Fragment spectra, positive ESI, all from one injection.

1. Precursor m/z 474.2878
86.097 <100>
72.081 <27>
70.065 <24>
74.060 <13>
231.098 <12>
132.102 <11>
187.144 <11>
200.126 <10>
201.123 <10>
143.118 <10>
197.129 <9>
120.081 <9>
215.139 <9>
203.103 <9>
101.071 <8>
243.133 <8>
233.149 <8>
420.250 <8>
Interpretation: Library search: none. No confident formula. Fragments with one fitting formula: 101.071 C4H9N2O+, 86.097 C5H12N+, 74.060 C3H8NO+, 72.081 C4H10N+, 70.065 C4H8N+. Often a marker: 86.097 (leucine or isoleucine immonium), 70.065 (proline immonium); isomers are possible. Observed at 2.3 min.

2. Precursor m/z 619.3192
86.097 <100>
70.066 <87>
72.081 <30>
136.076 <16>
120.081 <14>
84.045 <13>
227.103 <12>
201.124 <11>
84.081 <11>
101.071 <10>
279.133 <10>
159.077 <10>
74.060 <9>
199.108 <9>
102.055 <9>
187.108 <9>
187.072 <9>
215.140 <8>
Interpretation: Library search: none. No confident formula. Fragments with one fitting formula: 102.055 C4H8NO2+, 101.071 C4H9N2O+, 86.097 C5H12N+, 84.081 C5H10N+, 84.045 C4H6NO+, 74.060 C3H8NO+, 72.081 C4H10N+, 70.066 C4H8N+. Often a marker: 86.097 (leucine or isoleucine immonium), 70.066 (proline immonium); isomers are possible. Observed at 2.3 min.

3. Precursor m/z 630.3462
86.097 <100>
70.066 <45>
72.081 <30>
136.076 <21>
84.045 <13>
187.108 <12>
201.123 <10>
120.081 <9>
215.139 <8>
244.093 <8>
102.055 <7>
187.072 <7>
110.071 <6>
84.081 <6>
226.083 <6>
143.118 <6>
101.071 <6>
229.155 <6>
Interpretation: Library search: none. No confident formula. Fragments with one fitting formula: 102.055 C4H8NO2+, 101.071 C4H9N2O+, 86.097 C5H12N+, 84.081 C5H10N+, 84.045 C4H6NO+, 72.081 C4H10N+, 70.066 C4H8N+. Often a marker: 86.097 (leucine or isoleucine immonium), 70.066 (proline immonium); isomers are possible. Observed at 2.4 min.

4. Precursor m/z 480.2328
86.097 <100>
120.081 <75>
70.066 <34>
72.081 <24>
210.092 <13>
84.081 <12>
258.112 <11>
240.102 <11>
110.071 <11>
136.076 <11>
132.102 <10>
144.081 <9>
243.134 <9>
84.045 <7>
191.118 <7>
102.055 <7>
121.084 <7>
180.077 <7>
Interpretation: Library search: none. No confident formula. Fragments with one fitting formula: 144.081 C10H10N+, 102.055 C4H8NO2+, 86.097 C5H12N+, 84.081 C5H10N+, 84.045 C4H6NO+, 72.081 C4H10N+, 70.066 C4H8N+. Often a marker: 86.097 (leucine or isoleucine immonium), 70.066 (proline immonium); isomers are possible. Observed at 2.4 min.

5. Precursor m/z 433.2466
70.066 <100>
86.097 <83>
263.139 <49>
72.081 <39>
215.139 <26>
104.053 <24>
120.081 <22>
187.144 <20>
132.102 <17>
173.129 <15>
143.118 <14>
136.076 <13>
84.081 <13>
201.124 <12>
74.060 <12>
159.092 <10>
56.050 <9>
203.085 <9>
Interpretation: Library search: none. No confident formula. Fragments with one fitting formula: 86.097 C5H12N+, 84.081 C5H10N+, 74.060 C3H8NO+, 72.081 C4H10N+, 70.066 C4H8N+, 56.050 C3H6N+. Often a marker: 86.097 (leucine or isoleucine immonium), 70.066 (proline immonium); isomers are possible. Observed at 2.4 min.

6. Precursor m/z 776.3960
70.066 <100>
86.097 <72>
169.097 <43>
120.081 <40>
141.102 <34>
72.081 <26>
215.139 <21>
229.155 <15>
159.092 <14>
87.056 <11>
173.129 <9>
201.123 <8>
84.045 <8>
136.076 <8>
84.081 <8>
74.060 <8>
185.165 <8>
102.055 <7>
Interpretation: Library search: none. No confident formula. Fragments with one fitting formula: 159.092 C10H11N2+, 102.055 C4H8NO2+, 87.056 C3H7N2O+, 86.097 C5H12N+, 84.081 C5H10N+, 84.045 C4H6NO+, 74.060 C3H8NO+, 72.081 C4H10N+, 70.066 C4H8N+. Often a marker: 86.097 (leucine or isoleucine immonium), 70.066 (proline immonium); isomers are possible. Observed at 2.4 min.

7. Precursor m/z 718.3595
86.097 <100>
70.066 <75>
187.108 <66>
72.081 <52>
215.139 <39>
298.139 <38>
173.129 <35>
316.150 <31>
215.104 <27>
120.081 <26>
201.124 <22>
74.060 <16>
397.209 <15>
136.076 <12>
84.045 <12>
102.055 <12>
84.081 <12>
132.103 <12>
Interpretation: Ion formula probably C30H52N7O13+. The call may need more than this one scan. Observed at 2.4 min.
Assigned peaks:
  70.066 C4H8N+
  72.081 C4H10N+
  74.060 C3H8NO+
  84.045 C4H6NO+
  84.081 C5H10N+
  86.097 C5H12N+
  102.055 C4H8NO2+
  132.103 C6H14NO2+
  136.076 C8H10NO+
  173.129 C8H17N2O2+
  187.108 C8H15N2O3+
  201.124 C9H17N2O3+
  215.139 C10H19N2O3+
  298.139 C13H20N3O5+

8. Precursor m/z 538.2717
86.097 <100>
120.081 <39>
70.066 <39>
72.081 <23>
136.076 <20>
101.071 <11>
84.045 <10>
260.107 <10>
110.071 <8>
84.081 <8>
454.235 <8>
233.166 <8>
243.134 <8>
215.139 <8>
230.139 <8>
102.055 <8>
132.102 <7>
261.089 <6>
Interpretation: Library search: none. No confident formula. Fragments with one fitting formula: 102.055 C4H8NO2+, 101.071 C4H9N2O+, 86.097 C5H12N+, 84.081 C5H10N+, 84.045 C4H6NO+, 72.081 C4H10N+, 70.066 C4H8N+. Often a marker: 86.097 (leucine or isoleucine immonium), 70.066 (proline immonium); isomers are possible. Observed at 2.5 min.

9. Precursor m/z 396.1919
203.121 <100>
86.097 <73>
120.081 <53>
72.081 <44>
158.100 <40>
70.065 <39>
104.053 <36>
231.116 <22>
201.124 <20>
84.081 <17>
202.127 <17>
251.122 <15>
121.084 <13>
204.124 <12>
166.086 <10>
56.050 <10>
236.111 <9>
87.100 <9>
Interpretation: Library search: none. No confident formula. Fragments with one fitting formula: 86.097 C5H12N+, 84.081 C5H10N+, 72.081 C4H10N+, 70.065 C4H8N+, 56.050 C3H6N+. Often a marker: 86.097 (leucine or isoleucine immonium), 84.081 (lysine or pipecolate immonium), 70.065 (proline immonium); isomers are possible. Observed at 2.5 min.

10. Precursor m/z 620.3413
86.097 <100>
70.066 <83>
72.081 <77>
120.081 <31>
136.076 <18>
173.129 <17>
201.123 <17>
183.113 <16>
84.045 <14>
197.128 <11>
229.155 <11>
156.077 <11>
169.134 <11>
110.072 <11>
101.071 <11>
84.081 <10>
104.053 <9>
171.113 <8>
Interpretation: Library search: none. No confident formula. Fragments with one fitting formula: 101.071 C4H9N2O+, 86.097 C5H12N+, 84.081 C5H10N+, 84.045 C4H6NO+, 72.081 C4H10N+, 70.066 C4H8N+. Often a marker: 86.097 (leucine or isoleucine immonium), 70.066 (proline immonium); isomers are possible. Observed at 2.5 min.

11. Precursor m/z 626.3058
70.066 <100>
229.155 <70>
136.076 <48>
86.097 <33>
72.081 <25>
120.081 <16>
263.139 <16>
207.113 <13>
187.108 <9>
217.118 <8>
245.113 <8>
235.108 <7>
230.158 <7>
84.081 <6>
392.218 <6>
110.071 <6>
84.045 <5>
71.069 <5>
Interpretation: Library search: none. No confident formula. Fragments with one fitting formula: 86.097 C5H12N+, 84.081 C5H10N+, 84.045 C4H6NO+, 72.081 C4H10N+, 70.066 C4H8N+. Often a marker: 86.097 (leucine or isoleucine immonium), 70.066 (proline immonium); isomers are possible. Observed at 2.5 min.

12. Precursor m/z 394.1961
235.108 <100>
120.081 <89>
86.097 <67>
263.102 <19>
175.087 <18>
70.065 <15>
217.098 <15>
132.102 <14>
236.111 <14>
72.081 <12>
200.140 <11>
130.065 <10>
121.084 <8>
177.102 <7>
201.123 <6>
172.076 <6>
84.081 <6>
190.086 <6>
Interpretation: C19H28N3O6+; most likely C19H27N3O6 as [M+H]+. No structure assigned. Observed at 2.5 min.
Assigned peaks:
  70.065 C4H8N+
  72.081 C4H10N+
  84.081 C5H10N+
  86.097 C5H12N+
  130.065 C9H8N+
  132.102 C6H14NO2+
  172.076 C11H10NO+
  175.087 C10H11N2O+
  177.102 C10H13N2O+
  190.086 C11H12NO2+
  200.140 C9H18N3O2+
  201.123 C9H17N2O3+
  217.098 C12H13N2O2+
  235.108 C12H15N2O3+
  263.102 C13H15N2O4+
Structure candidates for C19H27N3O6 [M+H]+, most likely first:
  Asp-Phe-Ile, CCC(C)C(NC(=O)C(Cc1ccccc1)NC(=O)C(N)CC(=O)O)C(=O)O (17%)
  Asp-Ile-Phe, CCC(C)C(NC(=O)C(N)CC(=O)O)C(=O)NC(Cc1ccccc1)C(=O)O (4%)
  none of these (79%)

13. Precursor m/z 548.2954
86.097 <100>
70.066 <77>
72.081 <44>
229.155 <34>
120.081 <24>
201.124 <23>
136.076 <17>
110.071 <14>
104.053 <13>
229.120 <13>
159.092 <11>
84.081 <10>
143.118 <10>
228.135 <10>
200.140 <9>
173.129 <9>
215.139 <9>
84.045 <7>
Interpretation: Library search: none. No confident formula. Fragments with one fitting formula: 159.092 C10H11N2+, 86.097 C5H12N+, 84.081 C5H10N+, 84.045 C4H6NO+, 72.081 C4H10N+, 70.066 C4H8N+. Often a marker: 86.097 (leucine or isoleucine immonium), 70.066 (proline immonium); isomers are possible. Observed at 2.5 min.

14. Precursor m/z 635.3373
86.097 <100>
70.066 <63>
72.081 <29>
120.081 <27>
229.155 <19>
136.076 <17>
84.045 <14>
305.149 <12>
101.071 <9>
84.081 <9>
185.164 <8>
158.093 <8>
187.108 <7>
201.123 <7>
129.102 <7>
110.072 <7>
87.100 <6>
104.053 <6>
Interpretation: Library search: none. No confident formula. Fragments with one fitting formula: 101.071 C4H9N2O+, 86.097 C5H12N+, 84.081 C5H10N+, 84.045 C4H6NO+, 72.081 C4H10N+, 70.066 C4H8N+. Often a marker: 86.097 (leucine or isoleucine immonium), 70.066 (proline immonium); isomers are possible. Observed at 2.5 min.

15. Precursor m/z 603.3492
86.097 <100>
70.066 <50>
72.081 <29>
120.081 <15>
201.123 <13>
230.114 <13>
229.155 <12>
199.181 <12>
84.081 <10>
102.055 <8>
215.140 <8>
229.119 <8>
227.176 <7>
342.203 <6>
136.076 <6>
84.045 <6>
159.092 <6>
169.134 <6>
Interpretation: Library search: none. No confident formula. Fragments with one fitting formula: 159.092 C10H11N2+, 102.055 C4H8NO2+, 86.097 C5H12N+, 84.081 C5H10N+, 84.045 C4H6NO+, 72.081 C4H10N+, 70.066 C4H8N+. Often a marker: 86.097 (leucine or isoleucine immonium), 70.066 (proline immonium); isomers are possible. Observed at 2.6 min.

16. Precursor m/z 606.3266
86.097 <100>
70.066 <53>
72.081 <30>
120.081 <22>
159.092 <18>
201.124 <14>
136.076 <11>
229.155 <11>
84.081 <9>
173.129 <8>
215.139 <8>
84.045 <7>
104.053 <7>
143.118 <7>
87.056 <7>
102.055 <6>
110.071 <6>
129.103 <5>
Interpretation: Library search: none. No confident formula. Fragments with one fitting formula: 159.092 C10H11N2+, 102.055 C4H8NO2+, 87.056 C3H7N2O+, 86.097 C5H12N+, 84.081 C5H10N+, 84.045 C4H6NO+, 72.081 C4H10N+, 70.066 C4H8N+. Often a marker: 159.092 (tryptophan immonium), 86.097 (leucine or isoleucine immonium), 70.066 (proline immonium); isomers are possible. Observed at 2.6 min.

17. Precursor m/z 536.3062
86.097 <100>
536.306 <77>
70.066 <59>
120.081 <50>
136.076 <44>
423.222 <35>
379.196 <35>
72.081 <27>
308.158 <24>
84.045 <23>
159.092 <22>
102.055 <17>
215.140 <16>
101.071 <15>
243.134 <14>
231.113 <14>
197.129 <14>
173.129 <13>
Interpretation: Ion formula probably C26H42N5O7+. A better scan would help confirm this. Observed at 2.6 min.
Assigned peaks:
  70.066 C4H8N+
  72.081 C4H10N+
  84.045 C4H6NO+
  86.097 C5H12N+
  101.071 C4H9N2O+
  102.055 C4H8NO2+
  136.076 C8H10NO+
  159.092 C10H11N2+
  173.129 C8H17N2O2+
  197.129 C10H17N2O2+
  215.140 C10H19N2O3+
  231.113 C13H15N2O2+
  243.134 C11H19N2O4+
  308.158 C10H22N5O6+
  379.196 C18H27N4O5+
  423.222 C20H31N4O6+
  536.306 precursor

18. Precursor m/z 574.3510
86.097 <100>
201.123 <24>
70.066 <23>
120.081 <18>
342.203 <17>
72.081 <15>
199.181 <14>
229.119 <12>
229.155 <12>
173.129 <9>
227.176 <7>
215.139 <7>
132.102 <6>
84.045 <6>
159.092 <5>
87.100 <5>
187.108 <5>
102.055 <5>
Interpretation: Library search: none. No confident formula. Fragments with one fitting formula: 159.092 C10H11N2+, 86.097 C5H12N+, 84.045 C4H6NO+, 72.081 C4H10N+, 70.066 C4H8N+. Often a marker: 86.097 (leucine or isoleucine immonium), 70.066 (proline immonium); isomers are possible. Observed at 2.6 min.

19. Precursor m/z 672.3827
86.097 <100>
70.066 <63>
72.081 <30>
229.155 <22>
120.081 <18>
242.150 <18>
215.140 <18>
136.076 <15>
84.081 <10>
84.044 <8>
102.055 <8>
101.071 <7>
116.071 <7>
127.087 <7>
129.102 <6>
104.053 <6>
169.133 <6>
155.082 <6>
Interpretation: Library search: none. No confident formula. Fragments with one fitting formula: 116.071 C5H10NO2+, 102.055 C4H8NO2+, 101.071 C4H9N2O+, 86.097 C5H12N+, 84.081 C5H10N+, 84.044 C4H6NO+, 72.081 C4H10N+, 70.066 C4H8N+. Often a marker: 86.097 (leucine or isoleucine immonium), 70.066 (proline immonium); isomers are possible. Observed at 2.7 min.

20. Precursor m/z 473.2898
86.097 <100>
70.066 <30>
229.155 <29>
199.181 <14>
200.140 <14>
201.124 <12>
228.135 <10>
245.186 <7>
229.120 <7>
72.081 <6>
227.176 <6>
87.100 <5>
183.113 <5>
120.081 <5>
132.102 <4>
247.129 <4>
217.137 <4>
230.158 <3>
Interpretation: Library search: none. No confident formula. Fragments with one fitting formula: 86.097 C5H12N+, 72.081 C4H10N+, 70.066 C4H8N+. Often a marker: 86.097 (leucine or isoleucine immonium), 70.066 (proline immonium); isomers are possible. Observed at 2.7 min.

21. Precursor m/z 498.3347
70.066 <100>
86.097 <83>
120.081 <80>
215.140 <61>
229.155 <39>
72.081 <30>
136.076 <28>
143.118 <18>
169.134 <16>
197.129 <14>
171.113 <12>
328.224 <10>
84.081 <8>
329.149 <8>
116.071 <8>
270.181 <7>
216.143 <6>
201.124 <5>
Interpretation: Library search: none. No confident formula. Fragments with one fitting formula: 116.071 C5H10NO2+, 86.097 C5H12N+, 84.081 C5H10N+, 72.081 C4H10N+, 70.066 C4H8N+. Often a marker: 86.097 (leucine or isoleucine immonium), 70.066 (proline immonium); isomers are possible. Observed at 2.7 min.

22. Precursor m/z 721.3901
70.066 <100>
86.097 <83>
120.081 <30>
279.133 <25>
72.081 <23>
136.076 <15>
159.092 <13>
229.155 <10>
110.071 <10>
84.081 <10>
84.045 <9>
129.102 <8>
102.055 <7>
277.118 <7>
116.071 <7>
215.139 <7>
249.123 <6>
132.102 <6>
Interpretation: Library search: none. No confident formula. Fragments with one fitting formula: 159.092 C10H11N2+, 136.076 C8H10NO+, 116.071 C5H10NO2+, 102.055 C4H8NO2+, 86.097 C5H12N+, 84.081 C5H10N+, 84.045 C4H6NO+, 72.081 C4H10N+, 70.066 C4H8N+. Often a marker: 86.097 (leucine or isoleucine immonium), 70.066 (proline immonium); isomers are possible. Observed at 2.8 min.

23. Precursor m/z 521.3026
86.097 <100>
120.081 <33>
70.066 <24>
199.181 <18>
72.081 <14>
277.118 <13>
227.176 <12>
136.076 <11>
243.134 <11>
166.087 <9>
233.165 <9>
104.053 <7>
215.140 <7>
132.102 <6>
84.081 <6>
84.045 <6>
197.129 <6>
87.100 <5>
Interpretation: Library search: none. No confident formula. Fragments with one fitting formula: 86.097 C5H12N+, 84.081 C5H10N+, 84.045 C4H6NO+, 72.081 C4H10N+, 70.066 C4H8N+. Often a marker: 86.097 (leucine or isoleucine immonium), 70.066 (proline immonium); isomers are possible. Observed at 2.8 min.

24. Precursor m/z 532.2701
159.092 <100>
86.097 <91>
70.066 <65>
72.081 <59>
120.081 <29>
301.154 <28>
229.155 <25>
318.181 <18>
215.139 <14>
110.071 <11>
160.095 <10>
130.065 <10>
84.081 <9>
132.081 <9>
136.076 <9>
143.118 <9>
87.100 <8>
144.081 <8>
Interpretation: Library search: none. No confident formula. Fragments with one fitting formula: 159.092 C10H11N2+, 144.081 C10H10N+, 132.081 C9H10N+, 130.065 C9H8N+, 86.097 C5H12N+, 84.081 C5H10N+, 72.081 C4H10N+, 70.066 C4H8N+. Often a marker: 159.092 (tryptophan immonium), 86.097 (leucine or isoleucine immonium), 70.066 (proline immonium); isomers are possible. Observed at 2.8 min.

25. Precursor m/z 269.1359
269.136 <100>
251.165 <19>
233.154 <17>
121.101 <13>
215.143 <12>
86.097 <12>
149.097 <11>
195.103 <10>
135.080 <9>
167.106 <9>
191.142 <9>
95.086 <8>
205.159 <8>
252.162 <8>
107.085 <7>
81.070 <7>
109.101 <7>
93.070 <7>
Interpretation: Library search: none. No confident formula. Fragments with one fitting formula: 109.101 C8H13+, 107.085 C8H11+, 95.086 C7H11+, 93.070 C7H9+, 86.097 C5H12N+, 81.070 C6H9+. Often a marker: 86.097 (leucine or isoleucine immonium); isomers are possible. Observed at 2.9 min.

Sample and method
Source: Mus musculus
Instrument: QExactive
Time: 2 weeks
Material: feces
Strain: DBA/2J
Dataset: Mouse Paroxetine administration
Keywords: fecal metabolome, paroxetine, mouse
Accession: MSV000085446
